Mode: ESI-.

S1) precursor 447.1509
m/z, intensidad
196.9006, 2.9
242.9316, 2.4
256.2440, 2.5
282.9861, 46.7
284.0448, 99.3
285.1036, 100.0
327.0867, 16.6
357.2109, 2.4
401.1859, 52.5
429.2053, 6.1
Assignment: Best ion formula, uncertain: C19H27O12-. A better scan would help confirm this. Some main peaks are unassigned, so the spectrum may be mixed. tR 38.4 min. Energy setting: 35.

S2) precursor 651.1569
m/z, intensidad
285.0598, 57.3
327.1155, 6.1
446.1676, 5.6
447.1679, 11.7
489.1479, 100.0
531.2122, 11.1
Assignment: Best ion formula, uncertain: C29H31O17-. tR 38.4 min. Energy setting: 35.

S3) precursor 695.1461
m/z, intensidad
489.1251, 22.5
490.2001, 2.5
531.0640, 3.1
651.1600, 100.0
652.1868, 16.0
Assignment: Best ion formula, uncertain: C30H31O19-. A better scan would help confirm this. tR 38.3 min. Energy setting: 35.

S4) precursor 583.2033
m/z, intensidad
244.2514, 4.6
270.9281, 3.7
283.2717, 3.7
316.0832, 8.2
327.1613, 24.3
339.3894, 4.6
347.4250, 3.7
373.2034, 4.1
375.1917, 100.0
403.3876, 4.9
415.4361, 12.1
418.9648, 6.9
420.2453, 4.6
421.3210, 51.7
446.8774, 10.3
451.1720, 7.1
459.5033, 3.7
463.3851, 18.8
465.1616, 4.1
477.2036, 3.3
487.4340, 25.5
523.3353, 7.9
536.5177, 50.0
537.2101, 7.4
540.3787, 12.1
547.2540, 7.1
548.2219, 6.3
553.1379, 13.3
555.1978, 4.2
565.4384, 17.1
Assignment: Best ion formula, uncertain: C27H35O14-. A better scan would help confirm this. Some main peaks are unassigned, so the spectrum may be mixed. tR 38.4 min. Energy setting: 35.

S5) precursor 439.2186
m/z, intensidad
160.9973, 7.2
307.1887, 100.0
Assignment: Best ion formula, uncertain: C19H35O11-. A better scan would help confirm this. tR 38.4 min. Energy setting: 35.

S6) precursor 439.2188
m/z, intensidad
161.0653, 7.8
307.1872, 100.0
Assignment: Best ion formula, uncertain: C19H35O11-. A better scan would help confirm this. Some main peaks are unassigned, so the spectrum may be mixed. tR 38.5 min. Energy setting: 35.

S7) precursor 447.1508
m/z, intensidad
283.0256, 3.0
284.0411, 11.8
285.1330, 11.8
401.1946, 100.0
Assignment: Best ion formula, uncertain: C19H27O12-. A better scan would help confirm this. Some main peaks are unassigned, so the spectrum may be mixed. tR 38.4 min. Energy setting: 35.

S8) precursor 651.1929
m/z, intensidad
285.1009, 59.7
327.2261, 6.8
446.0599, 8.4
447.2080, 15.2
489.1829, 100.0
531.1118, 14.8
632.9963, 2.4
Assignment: Best ion formula, uncertain: C30H35O16-. A better scan would help confirm this. tR 38.6 min. Energy setting: 35.

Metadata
Listed for the study as a whole: Petroselinum crispum, blank sample
Acquired on: LTQ-FT (Thermo Fisher Scientific)
Run details: tissue: shoot; cultivar: Paramount; treatment: greenhouse grown, 34S labeled
Title: LC-MS analysis of parsley
